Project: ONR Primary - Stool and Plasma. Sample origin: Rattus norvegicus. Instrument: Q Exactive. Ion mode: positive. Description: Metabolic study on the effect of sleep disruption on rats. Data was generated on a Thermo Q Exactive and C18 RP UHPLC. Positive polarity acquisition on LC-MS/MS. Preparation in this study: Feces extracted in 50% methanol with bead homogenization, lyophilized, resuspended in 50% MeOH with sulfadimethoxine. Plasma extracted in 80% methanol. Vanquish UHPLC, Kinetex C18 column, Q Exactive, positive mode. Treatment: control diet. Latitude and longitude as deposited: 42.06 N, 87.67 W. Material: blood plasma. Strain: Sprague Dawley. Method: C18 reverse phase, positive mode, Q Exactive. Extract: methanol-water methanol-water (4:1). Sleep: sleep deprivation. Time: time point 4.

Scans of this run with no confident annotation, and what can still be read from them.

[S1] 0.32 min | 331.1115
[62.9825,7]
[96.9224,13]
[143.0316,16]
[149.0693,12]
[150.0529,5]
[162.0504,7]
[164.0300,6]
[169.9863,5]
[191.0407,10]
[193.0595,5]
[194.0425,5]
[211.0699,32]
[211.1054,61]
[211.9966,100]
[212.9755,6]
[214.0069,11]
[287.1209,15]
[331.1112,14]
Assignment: Likely formula C11H20N2O8 ([M+Na]+, ion C11H20N2NaO8+).

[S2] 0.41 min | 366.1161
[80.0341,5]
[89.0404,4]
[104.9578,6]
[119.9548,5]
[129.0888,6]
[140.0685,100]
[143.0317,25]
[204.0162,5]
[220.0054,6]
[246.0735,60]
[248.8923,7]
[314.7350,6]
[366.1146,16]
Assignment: Likely formula C15H21NO8 ([M+Na]+, ion C15H21NNaO8+).
Possible structures for C15H21NO8 [M+Na]+ (probability): O=CC(NC(Cc1ccc(O)cc1)C(=O)O)C(O)C(O)C(O)CO (in silico), p=0.14 | O=C(O)C1(O)CC(O)C(Nc2ccccc2)C(C(O)C(O)CO)O1, p=0.03 | not listed, p=0.83
Peak formulas, by exact mass: 80.0341 CH6NO3+ | 140.0685 C5H11NNaO2+ | 143.0317 C4H8NaO4+ | 246.0735 C11H13NNaO4+ loss of C4H8O4 | 366.1146 C15H21NNaO8+ (precursor)

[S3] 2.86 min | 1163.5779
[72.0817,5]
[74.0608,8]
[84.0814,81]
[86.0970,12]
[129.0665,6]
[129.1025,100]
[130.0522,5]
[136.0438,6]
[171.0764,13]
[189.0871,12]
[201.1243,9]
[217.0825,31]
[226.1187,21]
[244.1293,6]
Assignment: Fragments with one fitting formula: 171.0764 C7H11N2O3+, 129.1025 C6H13N2O+, 129.0665 C5H9N2O2+, 86.0970 C5H12N+, 84.0814 C5H10N+. Possible markers: 84.0814 (lysine or pipecolate immonium). No formula scored well. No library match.

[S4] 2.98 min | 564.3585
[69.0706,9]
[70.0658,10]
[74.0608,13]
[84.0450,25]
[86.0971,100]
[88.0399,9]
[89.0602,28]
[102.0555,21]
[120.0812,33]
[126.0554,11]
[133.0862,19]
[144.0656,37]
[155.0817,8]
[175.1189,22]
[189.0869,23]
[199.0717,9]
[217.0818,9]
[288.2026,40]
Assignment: Tentative composition C24H54NO13+. This scan alone may not settle the call.
Peak formulas, by exact mass: 69.0706 C5H9+ | 89.0602 C4H9O2+ | 133.0862 C6H13O3+

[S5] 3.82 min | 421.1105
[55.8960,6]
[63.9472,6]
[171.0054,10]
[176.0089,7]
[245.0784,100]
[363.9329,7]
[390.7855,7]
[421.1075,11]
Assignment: Tentative composition C18H22NaO10+.
Peak formulas, by exact mass: 245.0784 C12H14NaO4+ loss of C6H8O6 | 421.1075 C18H22NaO10+ (precursor)

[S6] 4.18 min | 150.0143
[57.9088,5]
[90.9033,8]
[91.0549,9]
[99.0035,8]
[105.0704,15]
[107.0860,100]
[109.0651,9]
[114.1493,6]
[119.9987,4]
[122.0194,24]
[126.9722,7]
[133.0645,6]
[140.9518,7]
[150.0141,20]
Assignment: Neutral losses: CO to 122.0194. No formula scored well. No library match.

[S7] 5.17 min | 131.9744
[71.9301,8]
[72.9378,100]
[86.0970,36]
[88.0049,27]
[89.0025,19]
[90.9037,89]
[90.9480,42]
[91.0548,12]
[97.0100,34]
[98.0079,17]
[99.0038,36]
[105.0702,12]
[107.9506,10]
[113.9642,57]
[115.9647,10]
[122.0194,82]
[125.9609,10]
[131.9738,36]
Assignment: Likely inorganic or metal-containing ion.

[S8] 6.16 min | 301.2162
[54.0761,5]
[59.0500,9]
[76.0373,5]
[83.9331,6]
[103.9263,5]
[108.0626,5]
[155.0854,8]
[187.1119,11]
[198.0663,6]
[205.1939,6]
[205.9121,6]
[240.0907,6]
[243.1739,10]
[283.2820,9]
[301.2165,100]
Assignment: Tentative composition C20H29O2+.

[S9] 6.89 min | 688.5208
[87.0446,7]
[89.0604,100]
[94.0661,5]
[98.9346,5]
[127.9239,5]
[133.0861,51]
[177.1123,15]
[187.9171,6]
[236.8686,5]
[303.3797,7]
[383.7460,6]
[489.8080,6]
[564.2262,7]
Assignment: Likely formula C34H70O12 ([M+NH4]+, ion C34H74NO12+). Class: Organooxygen compounds.
Possible structures for C34H70O12 [M+NH4]+ (probability): CCCCCCCCCCCCOCCOCCOCCOCCOCCOCCOCCOCCOCCOCCOCCO, p=0.36 | CCCCCCCCCCC(C)OCCOCCOCCOCCOCCOCCOCCOCCOCCOCCOCCO (in silico), p=0.04 | not listed, p=0.60
Peak formulas, by exact mass: 87.0446 C4H7O2+ | 89.0604 C4H9O2+ | 133.0861 C6H13O3+ | 177.1123 C8H17O4+
